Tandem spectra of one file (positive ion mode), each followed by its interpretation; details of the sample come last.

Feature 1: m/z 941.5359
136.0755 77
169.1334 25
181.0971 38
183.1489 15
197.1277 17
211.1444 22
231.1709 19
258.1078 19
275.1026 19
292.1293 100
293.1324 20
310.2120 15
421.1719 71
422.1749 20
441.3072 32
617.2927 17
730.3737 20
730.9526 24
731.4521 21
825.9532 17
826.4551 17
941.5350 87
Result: By mass alone: 169.1334 C9H17N2O+, 136.0755 C8H10NO+. RT 291 s.

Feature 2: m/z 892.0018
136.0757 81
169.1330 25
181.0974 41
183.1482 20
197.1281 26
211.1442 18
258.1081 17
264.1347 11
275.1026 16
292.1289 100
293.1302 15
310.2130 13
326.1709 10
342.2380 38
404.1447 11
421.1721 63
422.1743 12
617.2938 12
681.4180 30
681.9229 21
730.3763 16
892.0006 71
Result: By mass alone: 136.0757 C8H10NO+. RT 287 s.

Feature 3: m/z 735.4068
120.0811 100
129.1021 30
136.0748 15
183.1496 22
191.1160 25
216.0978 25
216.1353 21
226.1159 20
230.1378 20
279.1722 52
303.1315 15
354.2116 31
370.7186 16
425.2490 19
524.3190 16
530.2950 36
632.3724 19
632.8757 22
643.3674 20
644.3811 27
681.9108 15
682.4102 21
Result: By mass alone: 129.1021 C6H13N2O+, 120.0811 C8H10N+. RT 261 s.

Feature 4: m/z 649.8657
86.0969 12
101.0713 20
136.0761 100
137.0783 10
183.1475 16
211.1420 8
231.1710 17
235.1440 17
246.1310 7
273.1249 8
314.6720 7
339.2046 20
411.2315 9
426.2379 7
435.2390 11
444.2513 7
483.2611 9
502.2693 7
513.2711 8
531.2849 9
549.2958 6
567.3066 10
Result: By mass alone: 136.0761 C8H10NO+, 101.0713 C4H9N2O+, 86.0969 C5H12N+. RT 259 s.

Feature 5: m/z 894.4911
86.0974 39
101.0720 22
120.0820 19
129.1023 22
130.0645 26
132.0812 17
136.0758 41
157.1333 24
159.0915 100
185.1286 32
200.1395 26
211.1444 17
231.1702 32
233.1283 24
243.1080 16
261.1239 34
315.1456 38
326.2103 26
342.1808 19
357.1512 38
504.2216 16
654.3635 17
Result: By mass alone: 159.0915 C10H11N2+, 157.1333 C8H17N2O+, 136.0758 C8H10NO+, 132.0812 C9H10N+, 129.1023 C6H13N2O+. RT 295 s.

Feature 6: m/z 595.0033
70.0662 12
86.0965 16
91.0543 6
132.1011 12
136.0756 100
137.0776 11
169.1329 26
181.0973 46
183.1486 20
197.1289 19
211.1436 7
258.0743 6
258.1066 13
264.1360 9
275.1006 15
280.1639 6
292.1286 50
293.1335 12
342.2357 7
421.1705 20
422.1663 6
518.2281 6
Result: By mass alone: 136.0756 C8H10NO+, 91.0543 C7H7+, 86.0965 C5H12N+. RT 287 s.

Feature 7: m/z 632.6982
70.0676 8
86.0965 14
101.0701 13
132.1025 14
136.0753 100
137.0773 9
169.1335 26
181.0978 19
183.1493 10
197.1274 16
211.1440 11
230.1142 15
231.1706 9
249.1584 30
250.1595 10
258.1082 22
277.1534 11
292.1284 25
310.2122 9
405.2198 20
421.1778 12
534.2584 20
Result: By mass alone: 169.1335 C9H17N2O+, 136.0753 C8H10NO+, 132.1025 C6H14NO2+, 86.0965 C5H12N+. RT 292 s.

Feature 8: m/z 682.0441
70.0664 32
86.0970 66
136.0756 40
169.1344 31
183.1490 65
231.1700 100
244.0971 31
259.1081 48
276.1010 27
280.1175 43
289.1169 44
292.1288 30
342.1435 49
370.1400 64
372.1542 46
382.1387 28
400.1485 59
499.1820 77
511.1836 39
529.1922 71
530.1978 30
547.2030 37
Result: By mass alone: 136.0756 C8H10NO+, 86.0970 C5H12N+. RT 290 s.

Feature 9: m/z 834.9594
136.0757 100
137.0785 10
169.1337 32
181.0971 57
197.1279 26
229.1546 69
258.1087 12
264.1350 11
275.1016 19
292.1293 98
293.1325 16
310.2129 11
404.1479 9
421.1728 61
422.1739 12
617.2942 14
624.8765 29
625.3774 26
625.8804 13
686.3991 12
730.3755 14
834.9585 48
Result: By mass alone: 169.1337 C9H17N2O+, 136.0757 C8H10NO+. RT 273 s.

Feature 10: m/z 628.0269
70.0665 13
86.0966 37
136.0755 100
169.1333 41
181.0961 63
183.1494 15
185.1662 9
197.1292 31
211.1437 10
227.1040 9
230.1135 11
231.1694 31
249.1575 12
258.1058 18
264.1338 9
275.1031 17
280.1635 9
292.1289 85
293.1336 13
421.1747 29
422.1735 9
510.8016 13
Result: By mass alone: 169.1333 C9H17N2O+, 136.0755 C8H10NO+, 86.0966 C5H12N+. RT 292 s.

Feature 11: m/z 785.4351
84.0824 13
86.0955 31 C5H12N+
120.0811 100 C8H10N+
121.0848 15
129.1015 43 C6H13N2O+
136.0765 89 C8H10NO+
173.1288 25 C8H17N2O2+
187.1071 25 C8H15N2O3+
201.1266 13 C14H17O+
226.1166 24
233.1282 62 C13H17N2O2+
261.1239 53 C14H17N2O3+
279.1707 29 C15H23N2O3+
327.1314 13 C14H15N8O2+
354.2095 19 C11H28N7O6+
405.2112 22 C18H27N7O4+•
424.1877 40
495.2248 18
591.2872 18 C37H39N2O5+ (C5H18N6O2 lost)
623.3221 23 C37H43N4O5+ (C5H14N4O2 lost)
781.9621 17
782.9689 14
Result: Tentative composition C42H57N8O7+. RT 265 s.

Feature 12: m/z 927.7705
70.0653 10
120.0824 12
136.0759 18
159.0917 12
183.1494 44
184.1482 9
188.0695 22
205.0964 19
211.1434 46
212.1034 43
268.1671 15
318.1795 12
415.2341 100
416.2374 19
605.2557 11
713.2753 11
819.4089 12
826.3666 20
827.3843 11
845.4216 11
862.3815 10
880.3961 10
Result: By mass alone: 159.0917 C10H11N2+, 136.0759 C8H10NO+, 70.0653 C4H8N+. RT 277 s.

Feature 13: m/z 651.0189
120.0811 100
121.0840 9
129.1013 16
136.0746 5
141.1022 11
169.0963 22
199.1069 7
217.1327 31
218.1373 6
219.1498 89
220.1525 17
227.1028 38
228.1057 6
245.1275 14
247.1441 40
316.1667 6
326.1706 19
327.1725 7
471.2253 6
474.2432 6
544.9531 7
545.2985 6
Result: By mass alone: 141.1022 C7H13N2O+, 120.0811 C8H10N+. RT 267 s.

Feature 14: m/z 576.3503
70.0663 22
86.0970 46 C5H12N+
127.0870 16 C6H11N2O+
155.0824 36 C7H11N2O2+
183.1498 45 C10H19N2O+
211.1433 20 C11H19N2O2+
231.1706 44 C11H23N2O3+
313.6929 15
331.1927 16
342.2028 41
342.7043 20
356.1998 21
390.7289 53
391.2311 30 C15H31N6O6+ (C13H15N lost)
404.7263 100
405.2286 60 C23H33O6+ (C5H13N7 lost)
410.2523 26
447.2720 26 C22H35N6O4+ (C6H11NO2 lost)
447.7735 15
461.2692 18
461.7697 18
467.2736 19 C22H37N5O6+•
Result: Tentative composition C28H46N7O6+. The call may need more than this one scan. RT 272 s.

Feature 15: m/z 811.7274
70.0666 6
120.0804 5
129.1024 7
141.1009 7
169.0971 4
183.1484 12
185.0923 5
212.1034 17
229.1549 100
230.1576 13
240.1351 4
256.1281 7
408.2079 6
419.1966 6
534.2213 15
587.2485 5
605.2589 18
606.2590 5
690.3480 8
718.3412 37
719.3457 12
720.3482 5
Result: By mass alone: 129.1024 C6H13N2O+, 120.0804 C8H10N+. RT 261 s.

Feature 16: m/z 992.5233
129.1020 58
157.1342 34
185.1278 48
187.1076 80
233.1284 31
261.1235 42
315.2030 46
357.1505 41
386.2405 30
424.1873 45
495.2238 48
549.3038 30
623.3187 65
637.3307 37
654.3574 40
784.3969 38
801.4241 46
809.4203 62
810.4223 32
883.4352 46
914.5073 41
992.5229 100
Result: By mass alone: 129.1020 C6H13N2O+. RT 264 s.

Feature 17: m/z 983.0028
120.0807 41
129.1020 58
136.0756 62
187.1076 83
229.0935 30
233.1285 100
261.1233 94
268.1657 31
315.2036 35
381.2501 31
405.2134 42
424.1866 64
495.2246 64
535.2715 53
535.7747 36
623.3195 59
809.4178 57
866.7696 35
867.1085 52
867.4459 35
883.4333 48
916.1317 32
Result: By mass alone: 136.0756 C8H10NO+, 129.1020 C6H13N2O+, 120.0807 C8H10N+. RT 265 s.

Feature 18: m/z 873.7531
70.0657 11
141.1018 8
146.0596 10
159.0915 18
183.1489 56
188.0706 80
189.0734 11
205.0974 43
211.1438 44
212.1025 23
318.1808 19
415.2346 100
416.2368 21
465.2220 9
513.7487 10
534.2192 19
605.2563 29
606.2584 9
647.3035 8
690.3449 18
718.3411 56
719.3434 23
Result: By mass alone: 159.0915 C10H11N2+. RT 277 s.

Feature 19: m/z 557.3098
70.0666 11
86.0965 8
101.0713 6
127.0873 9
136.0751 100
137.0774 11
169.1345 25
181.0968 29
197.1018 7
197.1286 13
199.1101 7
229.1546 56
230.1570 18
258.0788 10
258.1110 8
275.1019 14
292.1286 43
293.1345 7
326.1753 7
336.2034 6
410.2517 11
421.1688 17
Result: By mass alone: 101.0713 C4H9N2O+, 86.0965 C5H12N+. RT 274 s.

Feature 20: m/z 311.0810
92.0496 11 C6H6N+ (*c1ccc(N)cc1)
108.0446 36 C6H6NO+
109.0467 3
127.0498 4 C5H7N2O2+ (C7H8N2O2S lost)
141.0526 5
154.0613 13 C6H8N3O2+ (*Nc1cc(OC)nc(OC)n1)
155.0688 9
156.0112 32 C6H6NO2S+ (*S(=O)(=O)c1ccc(N)cc1)
156.0768 100 C6H10N3O2+ (*Nc1cc(OC)nc(OC)n1)
157.0481 3
157.0787 6
173.0585 9
218.0227 6 C6H8N3O4S+ (*S(=O)(=O)Nc1cc(OC)nc(OC)n1)
230.0793 4
245.1028 11 C12H13N4O2+ (H2O2S lost)
311.0804 12 precursor
Result: Likely Sulfadimethoxine, COc1cc(NS(=O)(=O)c2ccc(N)cc2)nc(OC)n1 (C12H14N4O4S, [M+H]+). RT 260 s.
Candidates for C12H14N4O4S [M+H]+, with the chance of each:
Sulfadimethoxine, COc1cc(NS(=O)(=O)c2ccc(N)cc2)nc(OC)n1 79%
sulphamoprine, COc1cc(OC)nc(NS(=O)(=O)c2ccc(N)cc2)n1 9%
Sulfadoxine, COc1ncnc(NS(=O)(=O)c2ccc(N)cc2)c1OC 5%
something else 7%

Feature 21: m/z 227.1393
86.0582 5
97.0289 88 C5H5O2+ (C6H14N2O lost)
113.9640 7
114.0544 22 C5H8NO2+ (C6H11NO lost)
129.0668 7 C5H9N2O2+ (C6H10O lost)
155.0471 5
157.0609 100 C6H9N2O3+ (C5H10 lost)
Result: [M+H]+ of C11H18N2O3; best candidate, uncertain: pentobarbital, CCCC(C)C1(CC)C(=O)NC(=O)NC1=O. RT 282 s.
Candidates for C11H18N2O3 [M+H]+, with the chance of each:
pentobarbital, CCCC(C)C1(CC)C(=O)NC(=O)NC1=O 58%
5-ethyl-5-pentan-3-yl-1,3-diazinane-2,4,6-trione, CCC(CC)C1(CC)C(=O)NC(=O)NC1=O 6%
Amobarbital, CCC1(CCC(C)C)C(=O)N=C(O)NC1=O 6%
5-ethyl-1-pentan-2-yl-1,3-diazinane-2,4,6-trione, CCCC(C)N1C(=O)NC(=O)C(CC)C1=O 5%
something else 25%

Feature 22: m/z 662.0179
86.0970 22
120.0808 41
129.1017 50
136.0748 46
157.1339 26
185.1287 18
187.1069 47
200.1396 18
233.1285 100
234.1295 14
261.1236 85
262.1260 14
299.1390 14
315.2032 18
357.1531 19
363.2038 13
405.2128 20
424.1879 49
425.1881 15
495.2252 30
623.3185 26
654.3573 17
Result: By mass alone: 157.1339 C8H17N2O+, 120.0808 C8H10N+, 86.0970 C5H12N+. RT 264 s.

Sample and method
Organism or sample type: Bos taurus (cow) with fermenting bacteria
Acquired on: maXis
Brand: Oikos
Extract: ethanol-water (19:1)
Material: yogurt
Method: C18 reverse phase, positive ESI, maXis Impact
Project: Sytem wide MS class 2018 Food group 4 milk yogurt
